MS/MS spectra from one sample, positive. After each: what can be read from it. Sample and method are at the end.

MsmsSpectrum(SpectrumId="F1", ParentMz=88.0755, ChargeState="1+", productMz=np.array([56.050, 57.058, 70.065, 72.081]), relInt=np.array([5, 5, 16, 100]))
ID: C4H10NO+; most likely C4H9NO as [M+H]+. No structure assigned. Elutes at 986 s. Collision energy 53.

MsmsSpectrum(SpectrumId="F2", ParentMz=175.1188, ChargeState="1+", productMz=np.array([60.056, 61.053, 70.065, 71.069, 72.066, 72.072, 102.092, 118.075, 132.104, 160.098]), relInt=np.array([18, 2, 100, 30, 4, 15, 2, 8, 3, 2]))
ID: Tentatively Arginine, NC(N)=NCCCC(N)C(=O)O (C6H14N4O2, [M+H]+). Elutes at 987 s. Collision energy 53.
Peak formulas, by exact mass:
- 70.065 C4H8N+
Possible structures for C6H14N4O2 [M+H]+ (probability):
- Arginine, NC(N)=NCCCC(N)C(=O)O 55%
- not listed 45%

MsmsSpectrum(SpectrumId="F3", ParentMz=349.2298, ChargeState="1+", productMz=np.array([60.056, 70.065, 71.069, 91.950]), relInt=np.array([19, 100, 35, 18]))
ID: [2M+H]+ of C6H14N4O2, probably Arginine, NC(N)=NCCCC(N)C(=O)O. Another ion of the same compound would help confirm this. Elutes at 989 s. Collision energy 53.
Peak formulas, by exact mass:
- 70.065 C4H8N+

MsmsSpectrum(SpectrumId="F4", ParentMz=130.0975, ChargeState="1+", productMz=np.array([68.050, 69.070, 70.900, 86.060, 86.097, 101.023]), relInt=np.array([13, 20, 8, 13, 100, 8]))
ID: Ion formula probably C5H12N3O+. Elutes at 993 s. Collision energy 53.

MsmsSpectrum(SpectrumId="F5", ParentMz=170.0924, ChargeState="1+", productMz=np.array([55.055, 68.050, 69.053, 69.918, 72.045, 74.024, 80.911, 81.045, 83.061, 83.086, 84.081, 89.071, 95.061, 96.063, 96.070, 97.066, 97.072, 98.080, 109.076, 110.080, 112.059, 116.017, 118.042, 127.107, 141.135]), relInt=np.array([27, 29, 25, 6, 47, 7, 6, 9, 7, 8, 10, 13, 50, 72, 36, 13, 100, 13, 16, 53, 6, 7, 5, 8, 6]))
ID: C7H12N3O2+; most likely C7H11N3O2 as [M+H]+. No structure assigned. Much of the strong signal is not assigned to this ion. Elutes at 993 s. Collision energy 53.

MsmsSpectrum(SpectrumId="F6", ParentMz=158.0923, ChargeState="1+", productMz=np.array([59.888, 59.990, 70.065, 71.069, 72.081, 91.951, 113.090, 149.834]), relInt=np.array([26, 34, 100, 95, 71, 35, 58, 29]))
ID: Ion formula probably C6H12N3O2+. Much of the strong signal is not assigned to this ion. Elutes at 993 s. Collision energy 53.

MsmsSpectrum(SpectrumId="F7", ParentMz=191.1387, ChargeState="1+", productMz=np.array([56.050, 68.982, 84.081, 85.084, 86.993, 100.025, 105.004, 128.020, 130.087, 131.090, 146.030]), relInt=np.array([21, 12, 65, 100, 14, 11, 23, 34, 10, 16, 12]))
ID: Ion formula probably C8H19N2O3+. Elutes at 1000 s. Collision energy 53.

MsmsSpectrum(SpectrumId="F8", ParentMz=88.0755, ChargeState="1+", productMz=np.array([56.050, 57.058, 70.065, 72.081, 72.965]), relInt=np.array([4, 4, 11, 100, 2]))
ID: C4H10NO+; most likely C4H9NO as [M+H]+. No structure assigned. Elutes at 1003 s. Collision energy 53.

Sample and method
Source: Rattus norvegicus
Instrument: Thermo Q Exactive Orbitrap
Time: 3 weeks treatment
Health: control (group housed)
Material: serum
Treatment: vehicle (saline)
Sample: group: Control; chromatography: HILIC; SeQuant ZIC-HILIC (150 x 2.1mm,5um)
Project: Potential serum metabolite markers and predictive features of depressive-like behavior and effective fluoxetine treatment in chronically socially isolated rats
